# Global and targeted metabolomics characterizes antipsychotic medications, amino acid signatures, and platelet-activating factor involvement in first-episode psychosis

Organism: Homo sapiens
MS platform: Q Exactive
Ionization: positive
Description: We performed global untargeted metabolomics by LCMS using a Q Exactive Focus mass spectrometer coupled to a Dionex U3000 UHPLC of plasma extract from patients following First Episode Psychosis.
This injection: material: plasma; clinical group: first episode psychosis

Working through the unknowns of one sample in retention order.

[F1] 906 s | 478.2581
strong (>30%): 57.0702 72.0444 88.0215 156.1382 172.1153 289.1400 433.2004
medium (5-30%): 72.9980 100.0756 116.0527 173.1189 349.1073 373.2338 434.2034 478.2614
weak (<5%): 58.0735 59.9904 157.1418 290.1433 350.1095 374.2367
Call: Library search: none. Formula: undetermined. Mass differences fit C2H7N to 433.2004. By mass alone: 156.1382 C9H18NO+, 100.0756 C5H10NO+, 72.0444 C3H6NO+, 57.0702 C4H9+.

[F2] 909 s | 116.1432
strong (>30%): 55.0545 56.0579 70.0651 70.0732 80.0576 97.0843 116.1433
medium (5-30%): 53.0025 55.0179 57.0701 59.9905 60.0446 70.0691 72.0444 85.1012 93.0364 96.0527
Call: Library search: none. Formula: undetermined. Mass differences fit CH5N to 85.1012, C3H9N to 57.0701. By mass alone: 85.1012 C6H13+, 57.0701 C4H9+.

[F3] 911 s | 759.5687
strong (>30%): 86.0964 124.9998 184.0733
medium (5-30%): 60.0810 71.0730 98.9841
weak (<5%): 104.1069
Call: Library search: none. Formula: undetermined. By mass alone: 86.0964 C5H12N+, 60.0810 C3H10N+.

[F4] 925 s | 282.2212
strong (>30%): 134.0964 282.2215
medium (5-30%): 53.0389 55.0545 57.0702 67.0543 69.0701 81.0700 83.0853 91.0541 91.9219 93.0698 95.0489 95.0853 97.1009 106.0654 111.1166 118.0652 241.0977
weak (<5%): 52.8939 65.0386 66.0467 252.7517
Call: [M+H]+ of C20H27N; best candidate, uncertain: DBDPA, CC(C)(C)c1ccc(Nc2ccc(C(C)(C)C)cc2)cc1. Class: Benzene and substituted derivatives. (p = 0.62).
Chance of each structure for C20H27N [M+H]+: DBDPA, CC(C)(C)c1ccc(Nc2ccc(C(C)(C)C)cc2)cc1, p=0.62; N-phenyl-4-(2,4,4-trimethylpentan-2-yl)aniline, CC(C)(C)CC(C)(C)c1ccc(Nc2ccccc2)cc1, p=0.06; something else, p=0.32
Peaks: 282.2215 C20H28N+ precursor; 134.0964 C9H12N+ (C11H16 lost); 118.0652 C8H8N+ (C12H20 lost); 111.1166 C8H15+ (C12H13N lost); 106.0654 C7H8N+ (C13H20 lost); 97.1009 C7H13+ (C13H15N lost); 95.0853 C7H11+ (C13H17N lost); 93.0698 C7H9+ (C13H19N lost); 91.0541 C7H7+ (C13H21N lost); 83.0853 C6H11+ (C14H17N lost); 81.0700 C6H9+; 69.0701 C5H9+; 67.0543 C5H7+; 65.0386 C5H5+; 57.0702 C4H9+; 55.0545 C4H7+; 53.0389 C4H5+

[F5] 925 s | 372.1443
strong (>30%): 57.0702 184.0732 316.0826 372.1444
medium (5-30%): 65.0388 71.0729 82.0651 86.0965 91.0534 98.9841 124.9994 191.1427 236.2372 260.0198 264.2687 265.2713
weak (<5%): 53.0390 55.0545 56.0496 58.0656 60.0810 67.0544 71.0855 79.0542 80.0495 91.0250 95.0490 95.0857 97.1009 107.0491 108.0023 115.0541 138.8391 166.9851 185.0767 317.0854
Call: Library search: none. Formula: undetermined. Mass differences fit C4H8 to 316.0826. By mass alone: 95.0490 C6H7O+, 86.0965 C5H12N+, 82.0651 C5H8N+, 79.0542 C6H7+, 65.0388 C5H5+, 57.0702 C4H9+, 55.0545 C4H7+.

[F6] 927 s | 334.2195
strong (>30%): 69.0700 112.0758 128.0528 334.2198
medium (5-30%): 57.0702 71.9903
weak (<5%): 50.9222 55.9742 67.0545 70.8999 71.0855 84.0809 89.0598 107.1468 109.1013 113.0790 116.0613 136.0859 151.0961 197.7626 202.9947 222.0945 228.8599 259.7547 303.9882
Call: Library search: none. Ranked ion formulas (unconfirmed): C20H32NOS+ 0.82. The first would be C20H31NOS as [M+H]+. Under C20H32NOS+: fragments: 222.0945 C12H16NOS+, 128.0528 C6H10NS+, 112.0758 C6H10NO+, 71.9903 C2H2NS+, 69.0700 C5H9+, 67.0545 C5H7+, 57.0702 C4H9+.

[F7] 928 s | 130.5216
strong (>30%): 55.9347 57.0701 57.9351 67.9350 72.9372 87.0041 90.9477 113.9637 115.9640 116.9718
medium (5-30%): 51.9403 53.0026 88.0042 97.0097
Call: Likely inorganic or metal-containing ion. (p = 0.80)
